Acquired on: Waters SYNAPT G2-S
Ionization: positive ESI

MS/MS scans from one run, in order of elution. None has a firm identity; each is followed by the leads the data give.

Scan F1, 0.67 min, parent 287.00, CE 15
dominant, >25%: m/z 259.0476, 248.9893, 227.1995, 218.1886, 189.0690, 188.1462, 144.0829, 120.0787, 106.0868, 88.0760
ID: Unknown.

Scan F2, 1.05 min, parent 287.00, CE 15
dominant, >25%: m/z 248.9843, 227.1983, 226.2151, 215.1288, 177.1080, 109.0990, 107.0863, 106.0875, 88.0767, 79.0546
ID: Low-mass fragments fit 79.0546 C6H7+.

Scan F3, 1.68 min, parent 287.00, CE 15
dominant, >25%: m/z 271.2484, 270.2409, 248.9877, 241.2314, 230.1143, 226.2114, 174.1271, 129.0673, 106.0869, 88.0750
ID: No annotation.

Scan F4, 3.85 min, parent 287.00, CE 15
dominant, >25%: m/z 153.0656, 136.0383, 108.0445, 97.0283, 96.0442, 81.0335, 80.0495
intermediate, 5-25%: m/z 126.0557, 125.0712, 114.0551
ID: Low-mass fragments fit 80.0495 C5H6N+.
